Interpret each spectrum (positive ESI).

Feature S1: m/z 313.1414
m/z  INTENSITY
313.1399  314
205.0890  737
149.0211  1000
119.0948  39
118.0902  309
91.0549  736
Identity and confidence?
Composition C19H21O4+; not identified further. tR 3.1 min.

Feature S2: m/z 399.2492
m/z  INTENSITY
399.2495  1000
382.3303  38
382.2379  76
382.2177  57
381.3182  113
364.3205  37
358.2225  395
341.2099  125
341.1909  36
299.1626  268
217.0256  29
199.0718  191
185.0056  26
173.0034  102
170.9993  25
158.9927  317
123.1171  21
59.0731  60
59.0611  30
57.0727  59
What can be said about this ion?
Best ion formula, uncertain: C18H40O7P+. tR 3.3 min.

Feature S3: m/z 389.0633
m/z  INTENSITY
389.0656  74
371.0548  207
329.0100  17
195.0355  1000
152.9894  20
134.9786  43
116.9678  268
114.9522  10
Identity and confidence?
Possibly a dimer of the ion at 195.0355. Mass differences fit H2O to 371.0548. tR 3.4 min.

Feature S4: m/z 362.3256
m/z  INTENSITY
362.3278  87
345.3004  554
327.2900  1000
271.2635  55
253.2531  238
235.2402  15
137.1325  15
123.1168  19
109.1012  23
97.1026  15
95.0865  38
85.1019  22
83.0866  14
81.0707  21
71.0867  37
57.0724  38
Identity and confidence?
Likely the lipid MG 17:0 (C20H40O4, [M+NH4]+). tR 3.2 min.
Fragment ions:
- 253.2531 = C17H33O+
- 271.2635 = C17H35O2+ loss of C3H9NO2
- 327.2900 = C20H39O3+ loss of H2O + NH3
- 345.3004 = C20H41O4+ loss of NH3
- 362.3278 = precursor

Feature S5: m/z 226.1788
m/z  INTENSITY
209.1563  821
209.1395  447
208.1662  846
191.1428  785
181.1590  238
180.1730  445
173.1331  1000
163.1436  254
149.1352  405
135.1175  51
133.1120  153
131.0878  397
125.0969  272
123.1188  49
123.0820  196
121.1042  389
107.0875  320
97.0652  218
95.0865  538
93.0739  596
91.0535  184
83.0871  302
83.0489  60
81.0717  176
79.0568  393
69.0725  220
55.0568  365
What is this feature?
Mass differences fit H2O + NH3 to 191.1428, CH3NO to 181.1590, CH2O2 to 180.1730. By mass alone: 97.0652 C6H9O+. tR 3.1 min.

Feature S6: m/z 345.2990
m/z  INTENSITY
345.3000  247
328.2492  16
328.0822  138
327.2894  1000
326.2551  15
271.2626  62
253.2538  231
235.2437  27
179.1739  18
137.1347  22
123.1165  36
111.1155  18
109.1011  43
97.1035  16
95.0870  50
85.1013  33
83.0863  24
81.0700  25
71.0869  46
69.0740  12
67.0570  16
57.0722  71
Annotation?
Tentatively the lipid MG 17:0 (C20H40O4, [M+H]+). tR 3.2 min.
Fragment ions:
- 109.1011 = C8H13+
- 253.2538 = C17H33O+ loss of C3H8O3
- 271.2626 = C17H35O2+ loss of C3H6O2
- 327.2894 = C20H39O3+ loss of H2O
- 345.3000 = precursor

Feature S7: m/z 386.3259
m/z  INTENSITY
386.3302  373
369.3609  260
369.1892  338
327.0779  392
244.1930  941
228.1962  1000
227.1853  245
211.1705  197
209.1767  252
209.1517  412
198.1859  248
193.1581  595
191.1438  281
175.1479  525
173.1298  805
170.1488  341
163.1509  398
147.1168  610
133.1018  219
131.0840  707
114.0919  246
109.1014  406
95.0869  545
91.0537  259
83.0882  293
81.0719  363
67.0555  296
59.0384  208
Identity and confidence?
Best ion formula, uncertain: C22H44NO4+. This scan alone may not settle the call. tR 3.1 min.

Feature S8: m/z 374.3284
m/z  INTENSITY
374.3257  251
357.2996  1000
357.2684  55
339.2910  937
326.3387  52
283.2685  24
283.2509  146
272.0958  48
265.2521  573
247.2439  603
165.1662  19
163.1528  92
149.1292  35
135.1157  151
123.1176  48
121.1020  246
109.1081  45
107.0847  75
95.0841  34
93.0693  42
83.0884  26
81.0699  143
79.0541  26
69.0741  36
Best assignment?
Likely the lipid MG 18:1 (C21H40O4, [M+NH4]+). tR 3.1 min.
Fragment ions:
- 81.0699 = C6H9+
- 93.0693 = C7H9+
- 121.1020 = C9H13+
- 123.1176 = C9H15+
- 265.2521 = C18H33O+
- 339.2910 = C21H39O3+ loss of H2O + NH3
- 357.2996 = C21H41O4+ loss of NH3
- 374.3257 = precursor

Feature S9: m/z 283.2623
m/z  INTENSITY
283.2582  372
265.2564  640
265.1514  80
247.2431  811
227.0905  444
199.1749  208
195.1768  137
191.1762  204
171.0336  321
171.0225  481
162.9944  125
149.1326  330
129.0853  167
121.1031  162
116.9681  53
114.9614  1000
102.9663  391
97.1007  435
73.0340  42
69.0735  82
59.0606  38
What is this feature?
Composition C18H35O2+; not identified further. May be an in-source fragment. tR 3.1 min.

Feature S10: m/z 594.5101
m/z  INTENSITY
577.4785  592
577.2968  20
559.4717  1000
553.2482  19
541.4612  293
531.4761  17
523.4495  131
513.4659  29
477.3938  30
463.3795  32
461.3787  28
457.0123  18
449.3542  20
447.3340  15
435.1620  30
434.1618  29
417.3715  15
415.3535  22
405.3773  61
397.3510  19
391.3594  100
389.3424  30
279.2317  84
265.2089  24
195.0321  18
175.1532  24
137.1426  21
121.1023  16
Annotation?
C36H68NO5+; most likely C36H64O5 as [M+NH4]+. No structure assigned. tR 3.0 min.
Fragment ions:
- 279.2317 = C18H31O2+
- 391.3594 = C26H47O2+
- 523.4495 = C36H59O2+ loss of H9NO3
- 541.4612 = C36H61O3+ loss of 2 H2O + NH3
- 559.4717 = C36H63O4+ loss of H2O + NH3

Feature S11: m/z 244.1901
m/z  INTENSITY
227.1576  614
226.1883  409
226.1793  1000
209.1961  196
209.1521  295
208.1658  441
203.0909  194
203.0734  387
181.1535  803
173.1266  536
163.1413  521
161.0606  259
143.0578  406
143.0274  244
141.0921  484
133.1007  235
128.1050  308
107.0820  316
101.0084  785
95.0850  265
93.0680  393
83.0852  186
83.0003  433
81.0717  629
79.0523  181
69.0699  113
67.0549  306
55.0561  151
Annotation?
Mass differences fit H2O to 226.1793. By mass alone: 141.0921 C8H13O2+, 95.0850 C7H11+, 83.0852 C6H11+, 69.0699 C5H9+, 67.0549 C5H7+. tR 3.1 min.

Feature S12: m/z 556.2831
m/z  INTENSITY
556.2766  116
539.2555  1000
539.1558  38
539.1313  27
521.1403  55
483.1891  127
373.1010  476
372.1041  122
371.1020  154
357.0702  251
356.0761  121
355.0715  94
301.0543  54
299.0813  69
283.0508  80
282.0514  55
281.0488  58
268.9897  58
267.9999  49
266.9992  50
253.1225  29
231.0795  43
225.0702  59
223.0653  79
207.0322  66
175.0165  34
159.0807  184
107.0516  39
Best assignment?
Ranked ion formulas (unconfirmed): C30H42N3O5S+ (score 0.19, explains 60%). tR 3.1 min.

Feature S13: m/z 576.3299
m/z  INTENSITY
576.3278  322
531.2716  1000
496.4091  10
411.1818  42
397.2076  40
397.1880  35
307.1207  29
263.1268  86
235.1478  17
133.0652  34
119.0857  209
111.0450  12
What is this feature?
Mass differences fit C2H7N to 531.2716. By mass alone: 119.0857 C9H11+. tR 3.2 min.

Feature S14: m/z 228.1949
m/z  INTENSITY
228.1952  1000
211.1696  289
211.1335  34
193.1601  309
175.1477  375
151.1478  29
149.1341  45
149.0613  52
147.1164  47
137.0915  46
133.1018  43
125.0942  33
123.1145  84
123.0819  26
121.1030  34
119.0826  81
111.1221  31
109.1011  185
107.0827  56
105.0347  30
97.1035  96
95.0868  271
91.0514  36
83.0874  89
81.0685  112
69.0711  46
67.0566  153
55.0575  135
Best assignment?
Composition C13H26NO2+; not identified further. This scan alone may not settle the call. tR 3.2 min.

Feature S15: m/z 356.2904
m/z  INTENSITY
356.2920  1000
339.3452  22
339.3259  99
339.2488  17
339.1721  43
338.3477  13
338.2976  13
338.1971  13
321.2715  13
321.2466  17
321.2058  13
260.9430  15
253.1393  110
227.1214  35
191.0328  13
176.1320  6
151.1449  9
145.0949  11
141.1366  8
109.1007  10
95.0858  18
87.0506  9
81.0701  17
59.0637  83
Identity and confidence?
Best ion formula, uncertain: C22H39NNaO+. Another ion of the same compound would help confirm this. tR 3.5 min.

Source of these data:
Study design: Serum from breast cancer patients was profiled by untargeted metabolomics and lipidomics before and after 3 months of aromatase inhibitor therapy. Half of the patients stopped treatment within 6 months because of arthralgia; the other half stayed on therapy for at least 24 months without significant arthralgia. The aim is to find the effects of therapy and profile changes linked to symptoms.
Method: positive mode
Run type: pooled QC
Data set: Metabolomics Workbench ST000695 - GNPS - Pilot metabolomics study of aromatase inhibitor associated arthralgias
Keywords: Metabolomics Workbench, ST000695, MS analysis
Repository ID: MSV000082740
